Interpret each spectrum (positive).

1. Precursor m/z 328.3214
strong (>30%): 311.2928 [C20H39O2+ (loss of NH3)]
medium (5-30%): 135.1194 247.2425 [C18H31+ (loss of C2H11NO2)] 265.2527 [C18H33O+ (loss of C2H9NO)] 328.3208 [C20H42NO2+ (precursor)]
weak (<5%): 95.0872 121.0996 149.1311 163.1486 [C12H19+ (loss of C8H23NO2)] 311.2267
Result: Probably FA 18:1 ethyl ester, C20H38O2, as [M+NH4]+. (p = 0.72). It comes off at 319 s.

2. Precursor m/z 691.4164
strong (>30%): 413.2643 [C24H38NaO4+] 691.4189 [C40H60NaO8+ (precursor)]
medium (5-30%): 184.0741 [C9H12O4+•] 185.0758 301.1402 [C16H22NaO4+]
weak (<5%): 548.4616 548.4777
Result: C40H60NaO8+; most likely C40H60O8 as [M+Na]+. No structure assigned. (p = 0.74). It comes off at 320 s.

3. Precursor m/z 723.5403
strong (>30%): 723.5414 [C39H77N2NaO6P+ (precursor)]
medium (5-30%): 540.4742 664.4635 [C36H68NNaO6P+ (loss of C3H9N)]
weak (<5%): 146.9836 621.3492 706.4874 721.2120
Result: Tentatively the lipid SM 34:2;O2 (C39H77N2O6P, [M+Na]+). (p = 0.56). It comes off at 320 s.

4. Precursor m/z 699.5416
strong (>30%): 699.5398 [C37H77N2NaO6P+ (precursor)]
medium (5-30%): 516.4742 640.4684 [C34H68NNaO6P+ (loss of C3H9N)]
weak (<5%): 146.9820 494.4948 [C32H64NO2+]
Result: C37H77N2NaO6P+; most likely C37H77N2O6P as [M+Na]+. No structure assigned. (p = 0.96). It comes off at 322 s.

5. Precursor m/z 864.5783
strong (>30%): 365.3065 [C23H41O3+] 385.2718 587.5007 [C38H67O4+] 847.5491 [C48H80O10P+ (loss of NH3)] 864.5754 [C48H83NO10P+ (precursor)]
medium (5-30%): 363.2939 [C26H37N+•] 387.2905 [C25H39O3+] 806.5641 [C46H81NO8P+ (loss of C2H2O2)] 829.5247 829.5483
Result: Tentative composition C48H83NO10P+. It comes off at 323 s.

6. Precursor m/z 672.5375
strong (>30%): 492.4786 [C32H62NO2+ (loss of C6H12O6)] 654.5269 [C38H72NO7+ (loss of H2O)] 672.5390 [C38H74NO8+ (precursor)]
medium (5-30%): 224.2397 236.2364 [C16H30N+] 264.2703 [C18H34N+] 474.4703 [C32H60NO+ (loss of C6H14O7)] 510.4914 [C32H64NO3+ (loss of C6H10O5)] 655.4576
weak (<5%): 254.2470
Result: Probably HexCer 32:1;O2, C38H73NO8, as [M+H]+. (p = 0.77). It comes off at 331 s.

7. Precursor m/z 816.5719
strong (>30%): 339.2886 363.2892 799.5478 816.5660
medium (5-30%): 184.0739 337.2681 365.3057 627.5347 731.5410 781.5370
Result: Neutral losses: NH3 to 799.5478, H2O + NH3 to 781.5370. It comes off at 335 s.

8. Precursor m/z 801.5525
strong (>30%): 219.1734 [C15H23O+] 784.5231 [C48H70N3O6+ (loss of NH3)] 801.5492 [C48H73N4O6+ (precursor)]
medium (5-30%): 203.1423 [C14H19O+] 728.4617 [C44H62N3O6+ (loss of C4H11N)]
weak (<5%): 566.3552 672.3977 798.9872
Result: Tentatively Irganox 3114, CC(C)(C)c1cc(Cn2c(=O)n(Cc3cc(C(C)(C)C)c(O)c(C(C)(C)C)c3)c(=O)n(Cc3cc(C(C)(C)C)c(O)c(C(C)(C)C)c3)c2=O)cc(C(C)(C)C)c1O (C48H69N3O6, [M+NH4]+). Likely class: Benzene and substituted derivatives. (p = 0.66). It comes off at 338 s.
Chance of each structure for C48H69N3O6 [M+NH4]+: Irganox 3114, CC(C)(C)c1cc(Cn2c(=O)n(Cc3cc(C(C)(C)C)c(O)c(C(C)(C)C)c3)c(=O)n(Cc3cc(C(C)(C)C)c(O)c(C(C)(C)C)c3)c2=O)cc(C(C)(C)C)c1O (66%) | something else (34%)

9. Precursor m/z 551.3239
strong (>30%): 439.2034 [C26H32O4P+ (loss of C8H16)] 495.2693 [C30H40O4P+ (loss of C4H8)] 551.3307 [C34H48O4P+ (precursor)]
medium (5-30%): 327.0803 [C18H16O4P+] 383.1407 [C22H24O4P+ (loss of C12H24)]
Result: Tentatively bis(2,4-ditert-butylphenyl) phenyl phosphate, CC(C)(C)c1ccc(OP(=O)(Oc2ccccc2)Oc2ccc(C(C)(C)C)cc2C(C)(C)C)c(C(C)(C)C)c1 (C34H47O4P, [M+H]+). Likely class: Organic phosphoric acids and derivatives. (p = 0.55). It comes off at 339 s.
Chance of each structure for C34H47O4P [M+H]+: bis(2,4-ditert-butylphenyl) phenyl phosphate, CC(C)(C)c1ccc(OP(=O)(Oc2ccccc2)Oc2ccc(C(C)(C)C)cc2C(C)(C)C)c(C(C)(C)C)c1 (55%) | something else (45%)

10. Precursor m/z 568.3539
strong (>30%): 439.2025 [C26H32O4P+ (loss of C8H19N)] 495.2658 [C30H40O4P+ (loss of C4H11N)] 551.3287 [C34H48O4P+ (loss of NH3)]
medium (5-30%): 327.0779 [C18H16O4P+] 383.1424 [C22H24O4P+ (loss of C12H27N)] 568.3542 [C34H51NO4P+ (precursor)]
Result: C34H51NO4P+; most likely C34H47O4P as [M+NH4]+. No structure assigned. (p = 0.90). It comes off at 339 s.
Chance of each structure for C34H47O4P [M+NH4]+: bis(2,4-ditert-butylphenyl) phenyl phosphate, CC(C)(C)c1ccc(OP(=O)(Oc2ccccc2)Oc2ccc(C(C)(C)C)cc2C(C)(C)C)c(C(C)(C)C)c1 (22%) | CC(C)(C)c1ccc(OP(=O)(Oc2ccc(C(C)(C)C)cc2)Oc2ccc(C(C)(C)C)cc2C(C)(C)C)cc1 (in silico) (12%) | something else (66%)

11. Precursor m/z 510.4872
strong (>30%): 236.2365 [C16H30N+] 492.4771 [C32H62NO2+ (loss of H2O)]
medium (5-30%): 254.2482 [C16H32NO+] 264.2664 474.4662 [C32H60NO+ (loss of 2 H2O)] 510.4867 [C32H64NO3+ (precursor)]
weak (<5%): 224.2359 [C15H30N+] 282.2746
Result: Tentatively the lipid Cer 32:1;O2 (C32H63NO3, [M+H]+). (p = 0.65). It comes off at 375 s.

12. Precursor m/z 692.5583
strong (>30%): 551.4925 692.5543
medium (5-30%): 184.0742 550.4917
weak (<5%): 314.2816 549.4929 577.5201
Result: Tentative formulas, best first: C45H74NO4+ (93% of fragment height). It comes off at 380 s.

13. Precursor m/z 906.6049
strong (>30%): 629.5479 [C41H73O4+]
medium (5-30%): 341.3044 [C21H41O3+] 889.5780 [C47H86O13P+ (loss of NH3)] 906.6058 [C47H89NO13P+ (precursor)]
Result: Tentatively the lipid PI 38:3 (C47H85O13P, [M+NH4]+). (p = 0.50). It comes off at 382 s.

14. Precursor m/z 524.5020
strong (>30%): 250.2527 [C17H32N+] 506.4923 [C33H64NO2+ (loss of H2O)]
medium (5-30%): 238.2526 [C16H32N+] 264.2685 [C18H34N+] 268.2646 [C17H34NO+] 488.4832 [C33H62NO+ (loss of 2 H2O)] 524.5060 [C33H66NO3+ (precursor)]
weak (<5%): 236.2371 476.4864
Result: Tentatively the lipid Cer 33:1;O2 (C33H65NO3, [M+H]+). (p = 0.52). It comes off at 392 s.

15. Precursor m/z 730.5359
strong (>30%): 589.5193 [C38H69O4+ (loss of C2H8NO4P)] 730.5388 [C40H77NO8P+ (precursor)]
weak (<5%): 184.0755
Result: Tentative composition C40H77NO8P+. Likely class: Glycerophospholipids. (p = 0.68). It comes off at 397 s.

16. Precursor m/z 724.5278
strong (>30%): 361.2738 [C23H37O3+] 724.5255 [C41H75NO7P+ (precursor)]
medium (5-30%): 364.2605 [C18H39NO4P+] 583.5086 [C39H67O3+ (loss of C2H8NO4P)]
weak (<5%): 203.1795 266.2873 269.2295 279.2650 484.2805 [C25H43NO6P+] 706.5192
Result: Tentatively the lipid PE O-36:5 (C41H74NO7P, [M+H]+). (p = 0.59). It comes off at 403 s.

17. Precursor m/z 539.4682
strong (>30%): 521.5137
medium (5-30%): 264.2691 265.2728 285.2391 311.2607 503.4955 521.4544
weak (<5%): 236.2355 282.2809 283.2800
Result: Tentative composition C33H63O5+. Some main peaks are unassigned, so the spectrum may be mixed. It comes off at 415 s.

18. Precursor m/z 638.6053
strong (>30%): 638.6066 [C40H80NO4+ (precursor)]
medium (5-30%): 283.2632 [C18H35O2+] 311.2938 [C20H39O2+]
weak (<5%): 339.2872 509.1844 565.2419 603.5356 621.3127
Result: Tentative composition C40H80NO4+. (p = 0.62). It comes off at 421 s.

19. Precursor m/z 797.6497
strong (>30%): 184.0733 [C5H15NO4P+] 656.5588
medium (5-30%): 185.0759 654.5557 [C39H77NO4P+ (loss of C7H13NO2)] 655.5579 738.5099
weak (<5%): 367.3166 368.3220 369.3234 614.5162
Result: Tentative composition C46H90N2O6P+. (p = 0.90). It comes off at 422 s.

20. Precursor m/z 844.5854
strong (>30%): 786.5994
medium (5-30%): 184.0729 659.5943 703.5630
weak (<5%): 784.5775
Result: Tentative composition C49H83NO8P+. It comes off at 425 s.

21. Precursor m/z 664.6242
strong (>30%): 664.6230 [C42H82NO4+ (precursor)]
medium (5-30%): 309.2785 [C20H37O2+] 311.2930 [C20H39O2+]
weak (<5%): 608.3815 629.5542 646.6041
Result: C42H82NO4+; most likely C42H82NO4 as [M]+. No structure assigned. Likely class: Fatty Acyls. (p = 0.85). It comes off at 426 s.
Chance of each structure for C42H82NO4 [M]+: CCCCCCCCC=CCCCCCCCC(=O)OCC[N+](C)(C)CCOC(=O)CCCCCCCCCCCCCCCCC (in silico) (14%) | something else (86%)

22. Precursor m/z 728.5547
strong (>30%): 339.2889 [C21H39O3+] 728.5609 [C41H79NO7P+ (precursor)]
medium (5-30%): 390.2781 587.5405 [C39H71O3+ (loss of C2H8NO4P)]
weak (<5%): 292.3010 305.2807 455.3350 462.2988 [C23H45NO6P+] 464.3193 710.5492 [C41H77NO6P+ (loss of H2O)]
Result: Tentatively the lipid PE O-36:3 (C41H78NO7P, [M+H]+). (p = 0.55). It comes off at 433 s.

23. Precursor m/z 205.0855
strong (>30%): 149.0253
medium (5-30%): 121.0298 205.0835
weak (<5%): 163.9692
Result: Ion formula C12H13O3+; adduct and structure open. This scan alone may not settle the call. Some main peaks are unassigned, so the spectrum may be mixed. It comes off at 441 s.

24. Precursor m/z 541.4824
strong (>30%): 313.2709 523.4727 [C33H63O4+ (loss of H2O)]
medium (5-30%): 285.2456
weak (<5%): 109.1084 211.2000 239.2386 257.2110 266.2830 523.5585 524.4001
Result: Tentative composition C33H65O5+. Another ion of the same compound would help confirm this. (p = 0.71). It comes off at 443 s.

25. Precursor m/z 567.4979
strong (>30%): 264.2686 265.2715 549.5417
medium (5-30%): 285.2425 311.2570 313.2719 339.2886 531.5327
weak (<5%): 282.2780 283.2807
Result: Ion formula C35H67O5+; adduct and structure open. Some main peaks are unassigned, so the spectrum may be mixed. It comes off at 446 s.

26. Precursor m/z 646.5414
strong (>30%): 611.5032 [C40H67O4+ (loss of H2O + NH3)] 646.5386 [C40H72NO5+ (precursor)]
medium (5-30%): 309.2391 311.2581 [C19H35O3+] 325.2752 [C20H37O3+] 337.2755 [C21H37O3+] 339.2889 [C21H39O3+] 377.3051 [C24H41O3+] 629.5129 [C40H69O5+ (loss of NH3)]
weak (<5%): 323.2613 [C23H33N+•]
Result: C40H72NO5+; most likely C40H68O5 as [M+NH4]+. No structure assigned. Likely class: Glycerolipids. (p = 0.81). It comes off at 447 s.

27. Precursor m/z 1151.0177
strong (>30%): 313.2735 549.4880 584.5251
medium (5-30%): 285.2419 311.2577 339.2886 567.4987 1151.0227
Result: Ion formula C70H136NO10+; adduct and structure open. Another ion of the same compound would help confirm this. Some main peaks are unassigned, so the spectrum may be mixed. It comes off at 450 s.

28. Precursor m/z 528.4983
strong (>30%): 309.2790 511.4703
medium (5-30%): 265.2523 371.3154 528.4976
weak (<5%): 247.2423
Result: C32H66NO4+; most likely C32H62O4 as [M+NH4]+. No structure assigned. Some main peaks are unassigned, so the spectrum may be mixed. It comes off at 454 s.

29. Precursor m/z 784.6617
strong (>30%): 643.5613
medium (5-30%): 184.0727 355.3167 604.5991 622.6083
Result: Tentative composition C46H90NO8+. It comes off at 457 s.

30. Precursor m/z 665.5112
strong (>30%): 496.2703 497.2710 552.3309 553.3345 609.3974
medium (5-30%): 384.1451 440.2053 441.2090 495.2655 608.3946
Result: Ion formula C41H70NaO5+; adduct and structure open. Another ion of the same compound would help confirm this. It comes off at 459 s.

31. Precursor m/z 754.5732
strong (>30%): 754.5709 [C43H81NO7P+ (precursor)]
medium (5-30%): 363.2899 [C23H39O3+] 392.2931 613.5546 [C41H73O3+ (loss of C2H8NO4P)]
weak (<5%): 271.2396 335.2563 [C21H35O3+] 420.3238 [C22H47NO4P+] 486.2959 [C25H45NO6P+] 695.4795 736.5753
Result: Tentatively the lipid PE O-38:4 (C43H80NO7P, [M+H]+). (p = 0.59). It comes off at 460 s.

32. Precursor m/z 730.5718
strong (>30%): 339.2899 [C21H39O3+] 730.5720 [C41H81NO7P+ (precursor)]
medium (5-30%): 311.2585 [C19H35O3+] 392.2919 589.5540 [C39H73O3+ (loss of C2H8NO4P)]
weak (<5%): 184.0731 [C5H15NO4P+] 294.3120 307.2990 [C21H39O+] 420.3246 [C22H47NO4P+] 462.2939
Result: Tentatively the lipid PE O-36:2 (C41H80NO7P, [M+H]+). (p = 0.54). It comes off at 461 s.

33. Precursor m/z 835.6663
strong (>30%): 835.6629 [C47H93N2NaO6P+ (precursor)]
medium (5-30%): 652.5984 776.5911 [C44H84NNaO6P+ (loss of C3H9N)]
weak (<5%): 832.9987
Result: Probably SM 42:2;O2, C47H93N2O6P, as [M+Na]+. (p = 0.81). It comes off at 462 s.

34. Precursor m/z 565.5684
strong (>30%): 565.5662 [C36H73N2O2+ (precursor)]
medium (5-30%): 281.2950 [C18H37N2+] 282.2773 [C18H36NO+] 299.3081 310.3102 [C20H40NO+]
weak (<5%): 221.1208 286.0755 309.3250 [C20H41N2+] 327.3376 [C20H43N2O+] 547.5324
Result: [M+H]+ of C36H72N2O2; probably N-[2-(hexadecanoylamino)ethyl]octadecanamide, CCCCCCCCCCCCCCCCCC(=O)NCCNC(=O)CCCCCCCCCCCCCCC or a near isomer. Likely class: Fatty Acyls. (p = 0.73). It comes off at 463 s.
Chance of each structure for C36H72N2O2 [M+H]+: N-[2-(hexadecanoylamino)ethyl]octadecanamide, CCCCCCCCCCCCCCCCCC(=O)NCCNC(=O)CCCCCCCCCCCCCCC (73%) | something else (27%)

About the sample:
This injection: run type: pooled QC; method: positive mode QTOF
Project: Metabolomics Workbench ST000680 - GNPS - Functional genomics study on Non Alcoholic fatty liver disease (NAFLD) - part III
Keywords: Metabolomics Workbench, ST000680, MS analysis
